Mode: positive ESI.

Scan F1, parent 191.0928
83.050, 167 = C5H7O+ loss of C3H8O4; 101.060, 468 = C5H9O2+ loss of C3H6O3; 111.044, 451 = C6H7O2+ loss of C2H8O3; 116.966, 214; 129.055, 311 = C6H9O3+ loss of C2H6O2; 139.982, 300; 149.071, 106; 155.070, 365; 167.977, 427; 173.081, 999
Which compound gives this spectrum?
C8H15O5+; most likely C8H14O5 as [M+H]+. No structure assigned. A better scan would help confirm this. Estimated probability 0.92. It comes off at 1.3 min.
Possible structures for C8H14O5 [M+H]+ (probability): 6-(2-hydroxyethoxy)-6-oxohexanoic acid, O=C(O)CCCCC(=O)OCCO: 34%; 5-(2-hydroxy-1,3-dioxolan-2-yl)pentanoic acid, O=C(O)CCCCC1(O)OCCO1: 4%; other: 62%

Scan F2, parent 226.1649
89.060, 491 = C4H9O2+ loss of C5H15NO3; 103.076, 999 = C5H11O2+ (piece *CCOCCOC); 113.965, 62; 133.088, 257; 147.102, 145 = C7H15O3+ (piece *CCOCCOCCOC); 203.026, 60; 203.941, 104; 208.944, 43; 209.139, 592 = C9H21O5+ loss of NH3; 210.145, 67
Identity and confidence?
[M+NH4]+ of C9H20O5, probably COCCOCCOCCOCCO. Likely class: Organooxygen compounds. Estimated probability 0.81. It comes off at 1.2 min.
Possible structures for C9H20O5 [M+NH4]+ (probability): COCCOCCOCCOCCO: 81%; other: 19%

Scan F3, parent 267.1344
87.045, 69 = C4H7O2+ loss of C9H12N2O2; 103.077, 71 = C5H11O2+ loss of C8H8N2O2; 120.081, 367 = C8H10N+ loss of C5H9NO4; 136.062, 999 = C4H10NO4+ loss of C9H9N; 166.086, 454 = C9H12NO2+ loss of C4H7NO2; 192.080, 92; 223.122, 105; 234.905, 90; 244.888, 158; 267.137, 101 = precursor
Annotation?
Best ion formula, uncertain: C13H19N2O4+. A better scan would help confirm this. Estimated probability 0.64. It comes off at 1.1 min.
Possible structures for C13H18N2O4 [M+H]+ (probability): H-Thr-Phe-OH, CC(O)C(N)C(=O)NC(Cc1ccccc1)C(=O)O: 10%; other: 90%

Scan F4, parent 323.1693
85.029, 658 = C4H5O2+; 88.076, 829; 97.029, 308 = C5H5O2+; 111.044, 267 = C6H7O2+; 112.051, 260; 127.039, 207 = C6H7O3+ loss of C8H20O5; 155.070, 526; 173.081, 716; 217.107, 999; 279.145, 554 = C12H23O7+ loss of C2H4O
What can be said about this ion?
Best ion formula, uncertain: C14H27O8+. Estimated probability 0.89. It comes off at 1.1 min.

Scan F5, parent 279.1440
85.029, 129 = C4H5O2+ loss of C9H14N4O; 88.076, 999 = C4H10NO+ loss of C9H9N3O2; 107.072, 140 = C4H11O3+ loss of C9H8N4; 128.072, 113 = C6H10NO2+ loss of C7H9N3O; 136.064, 224; 149.023, 192 = C8H5O3+ loss of C5H14N4; 192.080, 166; 193.100, 142; 219.076, 455 = C11H11N2O3+ loss of C2H8N2; 237.087, 210
Annotation?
C13H19N4O3+; most likely C13H18N4O3 as [M+H]+. No structure assigned. Estimated probability 0.85. It comes off at 1.1 min.

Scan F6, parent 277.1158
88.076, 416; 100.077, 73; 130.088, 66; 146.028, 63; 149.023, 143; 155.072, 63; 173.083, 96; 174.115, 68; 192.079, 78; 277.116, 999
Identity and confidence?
Small ions: 88.076 C4H10NO+. No confident formula. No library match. It comes off at 1.2 min.

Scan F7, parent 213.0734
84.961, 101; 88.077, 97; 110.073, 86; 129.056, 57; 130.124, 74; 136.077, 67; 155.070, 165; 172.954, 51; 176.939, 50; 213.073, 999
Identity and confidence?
No confident formula. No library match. It comes off at 1.1 min.

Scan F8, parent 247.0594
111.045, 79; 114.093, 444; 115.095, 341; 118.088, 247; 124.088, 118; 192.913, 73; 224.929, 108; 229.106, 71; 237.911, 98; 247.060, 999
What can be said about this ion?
Small ions: 118.088 C5H12NO2+. No confident formula. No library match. It comes off at 1.0 min.

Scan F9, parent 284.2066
89.060, 881 = C4H9O2+ loss of C8H21NO4; 97.030, 86 = C5H5O2+ loss of C7H25NO4; 133.086, 640; 136.063, 275; 152.057, 875 = C4H10NO5+ loss of C8H20O; 177.114, 87; 196.135, 95 = C11H18NO2+ loss of CH12O4; 239.149, 999 = C10H23O6+ loss of C2H7N; 240.154, 91; 261.003, 166
Identity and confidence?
Best ion formula, uncertain: C12H30NO6+. Estimated probability 0.58. It comes off at 0.9 min.

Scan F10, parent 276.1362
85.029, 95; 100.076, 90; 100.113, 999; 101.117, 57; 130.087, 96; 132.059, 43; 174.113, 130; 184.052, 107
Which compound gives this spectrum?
Small ions: 100.113 C6H14N+. Tentative formulas, best first: C12H23NO4P+, score 0.40; C14H18N3O3+, score 0.09. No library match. It comes off at 0.9 min.

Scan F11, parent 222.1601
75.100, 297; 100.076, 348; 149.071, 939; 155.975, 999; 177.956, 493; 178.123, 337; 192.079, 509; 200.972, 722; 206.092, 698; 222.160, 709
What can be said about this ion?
C12H20N3O+; most likely C12H19N3O as [M+H]+. No structure assigned. Some main peaks are unassigned, so the spectrum may be mixed. It comes off at 1.3 min.

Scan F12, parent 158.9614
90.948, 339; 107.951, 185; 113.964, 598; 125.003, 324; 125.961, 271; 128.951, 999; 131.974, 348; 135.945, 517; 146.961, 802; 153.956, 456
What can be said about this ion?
Likely inorganic or metal-containing ion. Estimated probability 0.80. It comes off at 0.9 min.

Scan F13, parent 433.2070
83.050, 74 = C5H7O+; 111.044, 141 = C6H7O2+; 127.075, 46 = C7H11O2+; 129.055, 47 = C6H9O3+; 155.070, 999; 156.074, 101; 173.081, 208; 217.107, 150; 389.180, 79 = C18H29O9+ loss of C2H4O; 433.207, 307 = precursor
Annotation?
Tentatively 1,4,7,14,17,20-hexaoxacyclohexacosane-8,13,21,26-tetrone, O=C1CCCCC(=O)OCCOCCOC(=O)CCCCC(=O)OCCOCCO1 (C20H32O10, [M+H]+). Likely class: Carboxylic acids and derivatives. Estimated probability 0.67. It comes off at 0.8 min.
Possible structures for C20H32O10 [M+H]+ (probability): 1,4,7,14,17,20-hexaoxacyclohexacosane-8,13,21,26-tetrone, O=C1CCCCC(=O)OCCOCCOC(=O)CCCCC(=O)OCCOCCO1: 67%; other: 33%

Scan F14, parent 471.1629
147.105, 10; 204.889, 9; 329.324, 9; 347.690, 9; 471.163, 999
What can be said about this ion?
Best ion formula, uncertain: C20H32KO10+. Another ion of the same compound would help confirm this. It comes off at 1.1 min.

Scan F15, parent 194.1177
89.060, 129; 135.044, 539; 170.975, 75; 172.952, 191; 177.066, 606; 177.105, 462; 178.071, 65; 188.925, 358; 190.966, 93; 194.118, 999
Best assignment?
The ion is C11H16NO2+. It comes off at 1.2 min.

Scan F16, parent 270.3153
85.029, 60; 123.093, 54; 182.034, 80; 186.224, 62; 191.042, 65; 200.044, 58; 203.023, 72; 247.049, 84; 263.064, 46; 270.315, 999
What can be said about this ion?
Best ion formula, uncertain: C18H40N+. A better scan would help confirm this. It comes off at 1.3 min.

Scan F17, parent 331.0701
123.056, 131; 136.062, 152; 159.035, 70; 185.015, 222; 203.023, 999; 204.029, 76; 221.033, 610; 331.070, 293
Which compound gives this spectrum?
Losses from the precursor: C6H10O4 to 185.015. Tentative formulas, best first: C12H16N2O7P+, score 0.28; C11H15N4O6S+, score 0.09. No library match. It comes off at 0.9 min.

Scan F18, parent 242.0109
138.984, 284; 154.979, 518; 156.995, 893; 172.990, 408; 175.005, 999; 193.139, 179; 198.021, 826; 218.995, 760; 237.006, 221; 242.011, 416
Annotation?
Probably not a sample metabolite as such: iron adduct ion, FeC8H12NO4+. Estimated probability 0.91. It comes off at 0.9 min.

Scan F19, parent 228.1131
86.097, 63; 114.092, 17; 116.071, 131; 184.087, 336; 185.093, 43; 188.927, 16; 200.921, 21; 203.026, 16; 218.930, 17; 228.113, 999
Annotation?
Best ion formula, uncertain: C11H15N3NaO+. Another ion of the same compound would help confirm this. It comes off at 1.1 min.

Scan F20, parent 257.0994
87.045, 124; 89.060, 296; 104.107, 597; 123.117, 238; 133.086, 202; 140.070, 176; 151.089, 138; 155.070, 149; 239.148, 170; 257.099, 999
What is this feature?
The ion is C10H18NaO6+. Another ion of the same compound would help confirm this. It comes off at 0.9 min.

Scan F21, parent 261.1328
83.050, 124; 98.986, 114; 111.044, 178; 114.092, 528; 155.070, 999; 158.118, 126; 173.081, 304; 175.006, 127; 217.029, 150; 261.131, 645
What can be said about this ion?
Probably not a sample metabolite as such: magnesium adduct ion, MgC12H19N3O2+. Estimated probability 0.65. It comes off at 1.3 min.

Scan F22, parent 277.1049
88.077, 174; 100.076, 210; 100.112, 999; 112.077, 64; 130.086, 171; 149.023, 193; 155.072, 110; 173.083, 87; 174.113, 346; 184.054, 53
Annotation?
Small ions: 100.112 C6H14N+, 88.077 C4H10NO+. No confident formula. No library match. It comes off at 0.8 min.

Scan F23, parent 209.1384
89.060, 625 = C4H9O2+ loss of C5H12O3; 103.076, 999 = C5H11O2+ (piece *CCOCCOC); 104.079, 62; 133.086, 214; 147.102, 58 = C7H15O3+ (piece *CCOCCOCCOC); 192.076, 59; 203.938, 68; 209.139, 78 = precursor
Identity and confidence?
[M+H]+ of C9H20O5, probably COCCOCCOCCOCCO. Likely class: Organooxygen compounds. Estimated probability 0.73. It comes off at 1.3 min.
Possible structures for C9H20O5 [M+H]+ (probability): COCCOCCOCCOCCO: 73%; other: 27%

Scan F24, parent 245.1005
85.029, 225 = C4H5O2+ loss of C6H9N4Na; 114.092, 868 = C6H12NO+ loss of C4H2N3NaO; 115.095, 52; 155.070, 72; 156.997, 72; 158.117, 205; 175.005, 120; 188.073, 51; 214.059, 57 = C9H9N3NaO2+ loss of CH5N; 245.100, 999 = precursor
Best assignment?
Best ion formula, uncertain: C10H14N4NaO2+. A better scan would help confirm this. Estimated probability 0.80. It comes off at 1.3 min.

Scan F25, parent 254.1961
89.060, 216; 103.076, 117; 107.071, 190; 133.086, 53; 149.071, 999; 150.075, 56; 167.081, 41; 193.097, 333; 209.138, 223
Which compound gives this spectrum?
Best ion formula, uncertain: C11H28NO5+. A better scan would help confirm this. Some main peaks are unassigned, so the spectrum may be mixed. It comes off at 1.3 min.

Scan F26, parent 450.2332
83.050, 45 = C5H7O+; 111.044, 95 = C6H7O2+; 155.070, 999; 156.076, 87; 173.081, 258; 217.107, 187; 389.181, 123 = C18H29O9+ loss of C2H7NO; 433.207, 914 = C20H33O10+ loss of NH3; 434.210, 264
Annotation?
[M+NH4]+ of C20H32O10, probably 1,4,7,14,17,20-hexaoxacyclohexacosane-8,13,21,26-tetrone, O=C1CCCCC(=O)OCCOCCOC(=O)CCCCC(=O)OCCOCCO1. Likely class: Carboxylic acids and derivatives. Estimated probability 0.74. It comes off at 1.3 min.
Possible structures for C20H32O10 [M+NH4]+ (probability): 1,4,7,14,17,20-hexaoxacyclohexacosane-8,13,21,26-tetrone, O=C1CCCCC(=O)OCCOCCOC(=O)CCCCC(=O)OCCOCCO1: 74%; other: 26%

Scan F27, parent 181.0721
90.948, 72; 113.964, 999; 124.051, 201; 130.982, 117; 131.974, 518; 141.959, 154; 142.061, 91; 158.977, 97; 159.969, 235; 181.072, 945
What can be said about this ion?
The ion is C7H9N4O2+. Some main peaks are unassigned, so the spectrum may be mixed. It comes off at 1.0 min.

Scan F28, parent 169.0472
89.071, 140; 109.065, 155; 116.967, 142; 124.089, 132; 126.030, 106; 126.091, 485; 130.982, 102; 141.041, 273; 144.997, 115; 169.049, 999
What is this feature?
Best ion formula, uncertain: C6H10NaO4+. A better scan would help confirm this. It comes off at 0.9 min.

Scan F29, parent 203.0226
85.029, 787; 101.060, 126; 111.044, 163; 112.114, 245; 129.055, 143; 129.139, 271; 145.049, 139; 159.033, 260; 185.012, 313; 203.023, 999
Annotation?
Losses from the precursor: H2O to 185.012, CO2 to 159.033. No confident formula. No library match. It comes off at 0.8 min.

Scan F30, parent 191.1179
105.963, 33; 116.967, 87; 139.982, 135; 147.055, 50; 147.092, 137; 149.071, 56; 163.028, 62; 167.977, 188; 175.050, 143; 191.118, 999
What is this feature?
Best ion formula, uncertain: C11H15N2O+. A better scan would help confirm this. It comes off at 1.0 min.

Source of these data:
Source: Homo sapiens
Instrument: Q Exactive
Preparation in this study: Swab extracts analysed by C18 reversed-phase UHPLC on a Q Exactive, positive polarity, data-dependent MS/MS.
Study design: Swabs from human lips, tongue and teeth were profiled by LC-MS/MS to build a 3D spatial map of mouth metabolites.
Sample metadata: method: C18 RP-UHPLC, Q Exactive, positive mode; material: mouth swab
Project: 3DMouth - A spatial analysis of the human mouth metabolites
Keywords: Human, Swab, Mouth, Teeth
